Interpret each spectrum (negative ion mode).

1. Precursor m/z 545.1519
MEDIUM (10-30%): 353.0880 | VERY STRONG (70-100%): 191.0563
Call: Best ion formula, uncertain: C23H29O15-. Confidence 0.60. CE 27.5.
Assigned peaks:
- 191.0563 C7H11O6-
- 353.0880 C16H17O9-

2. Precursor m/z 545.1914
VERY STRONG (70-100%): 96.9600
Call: Tentative formulas, best first: C21H37O14S- (92% of fragment height). CE 27.5.

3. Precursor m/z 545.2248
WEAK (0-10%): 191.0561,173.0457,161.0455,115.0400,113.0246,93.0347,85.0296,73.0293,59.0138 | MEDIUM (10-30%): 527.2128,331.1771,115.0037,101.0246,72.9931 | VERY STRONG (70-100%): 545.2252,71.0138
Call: Ion C25H37O13-, likely [M-H]- of C25H38O13; structure open. Confidence 0.85. CE 27.5.
Assigned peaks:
- 59.0138 C2H3O2-
- 71.0138 C3H3O2-
- 72.9931 C2HO3-
- 73.0293 C3H5O2-
- 85.0296 C4H5O2-
- 93.0347 C6H5O-
- 101.0246 C4H5O3-
- 113.0246 C5H5O3-
- 115.0037 C4H3O4-
- 115.0400 C5H7O3-
- 161.0455 C6H9O5-
- 173.0457 C7H9O5-
- 191.0561 C7H11O6-
- 331.1771 C16H27O7-
- 527.2128 C25H35O12-
- 545.2252 C25H37O13- (precursor)

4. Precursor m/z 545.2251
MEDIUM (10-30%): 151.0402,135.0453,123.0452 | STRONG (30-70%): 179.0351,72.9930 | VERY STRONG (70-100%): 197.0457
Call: Tentative formulas, best first: C25H37O13- (100% of fragment height); C26H33N4O9- (100% of fragment height). If C25H37O13-: main product ions: 197.0457 C9H9O5-, 179.0351 C9H7O4-, 151.0402 C8H7O3-, 135.0453 C8H7O2-, 123.0452 C7H7O2-, 72.9930 C2HO3-. CE 27.5.

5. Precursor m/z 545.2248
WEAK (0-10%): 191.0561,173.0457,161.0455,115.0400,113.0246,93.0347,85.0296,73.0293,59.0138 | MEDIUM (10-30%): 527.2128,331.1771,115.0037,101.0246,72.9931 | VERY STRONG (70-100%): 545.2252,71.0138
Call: Ion C25H37O13-, likely [M-H]- of C25H38O13; structure open. Confidence 0.85. CE 27.5.
Assigned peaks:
- 59.0138 C2H3O2-
- 71.0138 C3H3O2-
- 72.9931 C2HO3-
- 73.0293 C3H5O2-
- 85.0296 C4H5O2-
- 93.0347 C6H5O-
- 101.0246 C4H5O3-
- 113.0246 C5H5O3-
- 115.0037 C4H3O4-
- 115.0400 C5H7O3-
- 161.0455 C6H9O5-
- 173.0457 C7H9O5-
- 191.0561 C7H11O6-
- 331.1771 C16H27O7-
- 527.2128 C25H35O12-
- 545.2252 C25H37O13- (precursor)

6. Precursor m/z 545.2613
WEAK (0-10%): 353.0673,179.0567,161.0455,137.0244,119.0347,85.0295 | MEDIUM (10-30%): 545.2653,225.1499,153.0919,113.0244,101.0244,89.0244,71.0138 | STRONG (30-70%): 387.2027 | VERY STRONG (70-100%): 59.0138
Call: Best ion formula, uncertain: C26H41O12-. Confidence 0.80. CE 27.5.
Assigned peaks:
- 59.0138 C2H3O2-
- 71.0138 C3H3O2-
- 85.0295 C4H5O2-
- 89.0244 C3H5O3-
- 101.0244 C4H5O3-
- 113.0244 C5H5O3-
- 119.0347 C4H7O4-
- 137.0244 C7H5O3-
- 153.0919 C9H13O2-
- 161.0455 C6H9O5-
- 179.0567 C6H11O6-
- 225.1499 C13H21O3-
- 387.2027 C19H31O8-
- 545.2653 C26H41O12- (precursor)

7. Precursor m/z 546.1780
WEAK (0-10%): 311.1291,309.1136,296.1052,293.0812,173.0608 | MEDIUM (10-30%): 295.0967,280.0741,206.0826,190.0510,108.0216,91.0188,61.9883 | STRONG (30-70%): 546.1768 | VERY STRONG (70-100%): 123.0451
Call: By mass alone: 123.0451 C7H7O2-. Tentative formulas, best first: C30H28NO9- (100% of fragment height). CE 27.5.

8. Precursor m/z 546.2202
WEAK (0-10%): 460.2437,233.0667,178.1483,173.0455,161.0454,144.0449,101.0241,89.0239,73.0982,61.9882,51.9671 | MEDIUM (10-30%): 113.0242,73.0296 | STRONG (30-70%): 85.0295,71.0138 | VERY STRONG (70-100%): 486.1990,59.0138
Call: Best ion formula, uncertain: C24H36NO13-. Confidence 0.69. CE 27.5.
Assigned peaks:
- 59.0138 C2H3O2-
- 71.0138 C3H3O2-
- 73.0296 C3H5O2-
- 85.0295 C4H5O2-
- 89.0239 C3H5O3-
- 101.0241 C4H5O3-
- 113.0242 C5H5O3-
- 144.0449 C9H6NO-
- 161.0454 C6H9O5-
- 173.0455 C7H9O5-
- 233.0667 C9H13O7-
- 486.1990 C22H32NO11-

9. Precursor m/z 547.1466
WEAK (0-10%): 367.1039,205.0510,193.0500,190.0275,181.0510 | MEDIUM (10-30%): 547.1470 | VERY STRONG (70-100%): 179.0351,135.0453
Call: Best ion formula, uncertain: C26H27O13-. Confidence 0.51. CE 27.5.
Assigned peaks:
- 135.0453 C8H7O2-
- 179.0351 C9H7O4-
- 181.0510 C9H9O4-
- 193.0500 C10H9O4-
- 205.0510 C11H9O4-
- 367.1039 C17H19O9-
- 547.1470 C26H27O13- (precursor)

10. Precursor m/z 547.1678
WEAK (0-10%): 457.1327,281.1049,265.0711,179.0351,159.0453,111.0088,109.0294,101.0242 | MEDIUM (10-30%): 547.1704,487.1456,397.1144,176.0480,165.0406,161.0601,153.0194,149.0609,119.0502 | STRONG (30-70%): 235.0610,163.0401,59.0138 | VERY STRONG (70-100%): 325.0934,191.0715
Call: Ion C23H31O15-, likely [M+CH3COO]- of C21H28O13; structure open. Confidence 0.72. CE 27.5.
Assigned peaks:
- 59.0138 C2H3O2-
- 101.0242 C4H5O3-
- 109.0294 C6H5O2-
- 111.0088 C5H3O3-
- 119.0502 C8H7O-
- 149.0609 C9H9O2-
- 153.0194 C7H5O4-
- 159.0453 C10H7O2-
- 161.0601 C10H9O2-
- 163.0401 C9H7O3-
- 165.0406 C5H9O6-
- 176.0480 C10H8O3-•
- 179.0351 C9H7O4-
- 191.0715 C11H11O3-
- 235.0610 C12H11O5-
- 265.0711 C13H13O6-
- 325.0934 C15H17O8-
- 397.1144 C18H21O10-
- 487.1456 C21H27O13-
- 547.1704 C23H31O15- (precursor)

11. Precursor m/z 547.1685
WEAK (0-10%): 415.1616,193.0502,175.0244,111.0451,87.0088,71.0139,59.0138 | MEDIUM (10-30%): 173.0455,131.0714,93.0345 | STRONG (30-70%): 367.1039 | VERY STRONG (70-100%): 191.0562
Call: Losses from the precursor: C6H12O6 to 367.1039. Tentative formulas, best first: C23H31O15- (98% of fragment height). If C23H31O15-: assigned ions: 415.1616 C19H27O10-, 367.1039 C17H19O9-, 193.0502 C10H9O4-, 191.0562 C7H11O6-, 175.0244 C6H7O6-, 173.0455 C7H9O5-, 131.0714 C6H11O3-, 111.0451 C6H7O2-, 93.0345 C6H5O-, 87.0088 C3H3O3-, 71.0139 C3H3O2-, 59.0138 C2H3O2-. CE 27.5.

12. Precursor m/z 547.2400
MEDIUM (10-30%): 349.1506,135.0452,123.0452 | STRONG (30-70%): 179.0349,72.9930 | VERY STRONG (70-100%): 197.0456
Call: Tentative formulas, best first: C25H39O13- (97% of fragment height). If C25H39O13-: fragment formulas: 349.1506 C15H25O9-, 197.0456 C9H9O5-, 179.0349 C9H7O4-, 135.0452 C8H7O2-, 123.0452 C7H7O2-, 72.9930 C2HO3-. CE 27.5.

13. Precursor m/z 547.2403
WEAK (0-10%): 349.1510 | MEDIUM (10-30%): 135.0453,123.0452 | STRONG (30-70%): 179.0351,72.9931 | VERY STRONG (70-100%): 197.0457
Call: Tentative formulas, best first: C25H39O13- (100% of fragment height); C26H43O8S2- (100% of fragment height). If C25H39O13-: main product ions: 349.1510 C15H25O9-, 197.0457 C9H9O5-, 179.0351 C9H7O4-, 135.0453 C8H7O2-, 123.0452 C7H7O2-, 72.9931 C2HO3-. CE 27.5.

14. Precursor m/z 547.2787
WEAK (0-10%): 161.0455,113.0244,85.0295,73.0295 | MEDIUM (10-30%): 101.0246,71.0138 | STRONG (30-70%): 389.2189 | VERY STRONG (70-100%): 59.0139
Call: By mass alone: 113.0244 C5H5O3-, 101.0246 C4H5O3-, 85.0295 C4H5O2-, 73.0295 C3H5O2-, 71.0138 C3H3O2-, 59.0139 C2H3O2-. CE 27.5.

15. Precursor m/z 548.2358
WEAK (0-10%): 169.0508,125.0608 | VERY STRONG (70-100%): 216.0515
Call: Tentative formulas, best first: C24H38NO13- (100% of fragment height). If C24H38NO13-: fragment formulas: 216.0515 C8H10NO6-, 169.0508 C8H9O4-, 125.0608 C7H9O2-. CE 27.5.

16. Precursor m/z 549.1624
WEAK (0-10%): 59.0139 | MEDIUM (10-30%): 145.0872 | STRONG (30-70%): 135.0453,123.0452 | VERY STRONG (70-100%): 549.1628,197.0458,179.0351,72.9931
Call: Best ion formula, uncertain: C26H29O13-. Confidence 0.81. CE 27.5.
Assigned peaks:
- 59.0139 C2H3O2-
- 72.9931 C2HO3-
- 123.0452 C7H7O2-
- 135.0453 C8H7O2-
- 145.0872 C7H13O3-
- 179.0351 C9H7O4-
- 197.0458 C9H9O5-
- 549.1628 C26H29O13- (precursor)

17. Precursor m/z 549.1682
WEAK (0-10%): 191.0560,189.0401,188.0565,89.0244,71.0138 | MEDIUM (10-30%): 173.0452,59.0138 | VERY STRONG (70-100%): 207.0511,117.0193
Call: By mass alone: 89.0244 C3H5O3-, 71.0138 C3H3O2-, 59.0138 C2H3O2-. Tentative formulas, best first: C20H29N4O14- (96% of fragment height). CE 27.5.

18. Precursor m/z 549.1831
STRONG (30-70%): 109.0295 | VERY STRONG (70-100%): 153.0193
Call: Best ion formula, uncertain: C23H33O15-. Confidence 0.85. CE 27.5.
Assigned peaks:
- 109.0295 C6H5O2-
- 153.0193 C7H5O4-

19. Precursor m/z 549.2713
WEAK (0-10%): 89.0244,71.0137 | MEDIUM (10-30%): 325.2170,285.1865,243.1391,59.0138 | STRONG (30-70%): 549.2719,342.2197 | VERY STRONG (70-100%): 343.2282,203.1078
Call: Ion C29H41O10-, likely [M-H]- of C29H42O10; structure open. Confidence 0.85. CE 27.5.
Assigned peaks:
- 59.0138 C2H3O2-
- 71.0137 C3H3O2-
- 89.0244 C3H5O3-
- 203.1078 C13H15O2-
- 243.1391 C16H19O2-
- 285.1865 C19H25O2-
- 325.2170 C22H29O2-
- 342.2197 C22H30O3-•
- 343.2282 C22H31O3-
- 549.2719 C29H41O10- (precursor)

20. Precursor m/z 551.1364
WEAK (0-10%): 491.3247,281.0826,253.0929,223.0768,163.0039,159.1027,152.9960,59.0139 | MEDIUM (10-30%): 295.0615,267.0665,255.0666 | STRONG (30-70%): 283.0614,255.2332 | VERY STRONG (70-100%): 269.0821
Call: By mass alone: 59.0139 C2H3O2-. Tentative formulas, best first: C18H32O17P- (96% of fragment height). CE 27.5.

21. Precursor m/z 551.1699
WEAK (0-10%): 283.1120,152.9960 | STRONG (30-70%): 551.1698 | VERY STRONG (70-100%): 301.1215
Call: Ion C27H32ClO10-, likely [M-H]- of C27H33ClO10; structure open. Confidence 0.74. CE 27.5.
Assigned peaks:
- 152.9960 C4H6ClO4-
- 301.1215 C15H22ClO4-
- 551.1698 C27H32ClO10- (precursor)
Ranked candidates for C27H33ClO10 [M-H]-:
- Pestalotiopen A, COc1c(COC2(C)CC3OC34C(C)(C)C(Cl)CCC4(C)C2C(=O)O)c(O)c(C=O)c2c1C(=O)OC2OC 46%
- none of these 54%

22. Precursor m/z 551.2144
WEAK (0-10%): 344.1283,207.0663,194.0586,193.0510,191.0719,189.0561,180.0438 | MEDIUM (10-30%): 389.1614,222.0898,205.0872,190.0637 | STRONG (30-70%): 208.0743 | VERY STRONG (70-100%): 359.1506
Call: [M-H]- of C27H36O12; a weak lead is COc1cc(CC2COC(c3cc(OC)c(OC4OC(CO)C(O)C(O)C4O)c(OC)c3)C2CO)ccc1O or something close to it. Confidence 0.50. CE 27.5.
Assigned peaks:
- 189.0561 C11H9O3-
- 190.0637 C11H10O3-•
- 191.0719 C11H11O3-
- 193.0510 C10H9O4-
- 205.0872 C12H13O3-
- 207.0663 C11H11O4-
- 208.0743 C11H12O4-•
- 222.0898 C12H14O4-•
- 359.1506 C20H23O6-
- 389.1614 C21H25O7-

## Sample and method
Organism listed for the study: Coptis chinensis
Instrument: Q Exactive
Dataset: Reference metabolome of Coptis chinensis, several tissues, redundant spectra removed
